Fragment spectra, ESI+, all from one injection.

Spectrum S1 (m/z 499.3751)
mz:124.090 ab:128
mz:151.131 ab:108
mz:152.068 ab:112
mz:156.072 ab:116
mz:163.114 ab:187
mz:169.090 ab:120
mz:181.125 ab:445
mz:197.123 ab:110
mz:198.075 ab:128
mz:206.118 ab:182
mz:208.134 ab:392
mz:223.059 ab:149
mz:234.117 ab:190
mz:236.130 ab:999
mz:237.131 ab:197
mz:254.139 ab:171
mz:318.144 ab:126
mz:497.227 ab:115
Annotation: Not annotated. Elutes at 8.7 min.

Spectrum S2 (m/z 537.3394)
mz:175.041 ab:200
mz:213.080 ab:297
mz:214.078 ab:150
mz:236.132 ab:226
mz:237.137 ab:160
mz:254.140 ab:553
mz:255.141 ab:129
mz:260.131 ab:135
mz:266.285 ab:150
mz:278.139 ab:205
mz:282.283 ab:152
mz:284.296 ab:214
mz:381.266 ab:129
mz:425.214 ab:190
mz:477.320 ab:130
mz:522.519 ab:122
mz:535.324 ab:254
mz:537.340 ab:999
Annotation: Mass differences fit C2H4O2 to 477.320. Elutes at 9.2 min.

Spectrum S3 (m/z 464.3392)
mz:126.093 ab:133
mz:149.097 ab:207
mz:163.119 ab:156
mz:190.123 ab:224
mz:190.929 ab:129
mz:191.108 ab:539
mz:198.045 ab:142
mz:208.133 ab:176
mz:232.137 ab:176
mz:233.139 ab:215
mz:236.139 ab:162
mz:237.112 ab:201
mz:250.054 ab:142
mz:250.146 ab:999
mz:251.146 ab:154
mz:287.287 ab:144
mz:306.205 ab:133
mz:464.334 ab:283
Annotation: Best ion formula, uncertain: C27H46NO5+. Another ion of the same compound would help confirm this. Elutes at 9.2 min.

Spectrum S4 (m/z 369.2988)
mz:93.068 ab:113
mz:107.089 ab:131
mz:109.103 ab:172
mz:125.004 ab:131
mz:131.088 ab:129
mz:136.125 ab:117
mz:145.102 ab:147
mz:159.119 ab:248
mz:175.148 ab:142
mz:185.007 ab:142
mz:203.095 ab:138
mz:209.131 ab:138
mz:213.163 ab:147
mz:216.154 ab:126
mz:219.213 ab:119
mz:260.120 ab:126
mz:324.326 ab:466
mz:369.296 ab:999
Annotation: Fragments with one fitting formula: 145.102 C11H13+. Elutes at 8.6 min.

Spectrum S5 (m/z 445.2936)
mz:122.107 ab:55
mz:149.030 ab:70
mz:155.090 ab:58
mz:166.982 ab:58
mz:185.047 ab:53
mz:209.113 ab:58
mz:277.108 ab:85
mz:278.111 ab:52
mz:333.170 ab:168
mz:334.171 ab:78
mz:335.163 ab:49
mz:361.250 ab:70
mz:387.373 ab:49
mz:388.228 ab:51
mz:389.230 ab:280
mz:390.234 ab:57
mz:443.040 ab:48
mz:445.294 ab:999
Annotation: Best ion formula, uncertain: C25H42NaO5+. Another ion of the same compound would help confirm this. Elutes at 9.0 min.

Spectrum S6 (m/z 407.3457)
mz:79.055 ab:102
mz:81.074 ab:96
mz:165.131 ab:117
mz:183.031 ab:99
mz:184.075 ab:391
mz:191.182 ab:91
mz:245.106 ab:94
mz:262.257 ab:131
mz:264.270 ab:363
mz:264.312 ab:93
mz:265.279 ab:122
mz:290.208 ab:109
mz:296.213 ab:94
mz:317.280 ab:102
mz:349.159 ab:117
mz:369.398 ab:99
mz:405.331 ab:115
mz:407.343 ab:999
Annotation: Fragments with one fitting formula: 79.055 C6H7+. Elutes at 8.8 min.

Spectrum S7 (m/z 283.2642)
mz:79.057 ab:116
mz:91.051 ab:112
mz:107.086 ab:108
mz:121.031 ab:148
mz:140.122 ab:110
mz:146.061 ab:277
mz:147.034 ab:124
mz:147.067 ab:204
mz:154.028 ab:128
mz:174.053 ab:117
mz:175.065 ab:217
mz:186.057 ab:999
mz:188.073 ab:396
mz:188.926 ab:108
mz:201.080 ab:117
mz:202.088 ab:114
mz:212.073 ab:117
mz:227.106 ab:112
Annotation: Best ion formula, uncertain: C18H35O2+. This scan alone may not settle the call. Some main peaks are unassigned, so the spectrum may be mixed. Elutes at 9.0 min.

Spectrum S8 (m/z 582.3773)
mz:95.087 ab:132
mz:155.010 ab:156 (C3H8O5P+)
mz:173.030 ab:131
mz:234.152 ab:328
mz:242.110 ab:165
mz:260.128 ab:170
mz:262.146 ab:193 (C15H20NO3+)
mz:263.143 ab:131
mz:264.268 ab:258 (C18H34N+)
mz:278.144 ab:175
mz:280.155 ab:464 (C15H22NO4+)
mz:304.151 ab:122 (C10H27NO7P+)
mz:354.229 ab:218
mz:397.369 ab:999 (C25H49O3+)
mz:398.370 ab:222
mz:399.376 ab:183
mz:410.363 ab:204 (C25H48NO3+)
mz:421.259 ab:247
Annotation: Tentatively the lipid PS O-22:0 (C28H56NO9P, [M+H]+). Estimated probability 0.57. Elutes at 8.7 min.

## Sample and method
Organism listed for the study: Homo sapiens
Acquired on: maXis
Preparation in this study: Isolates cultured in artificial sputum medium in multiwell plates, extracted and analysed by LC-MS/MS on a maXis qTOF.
Material: culture
Medium: artificial sputum medium
Project: CF Strains ASM Media
MassIVE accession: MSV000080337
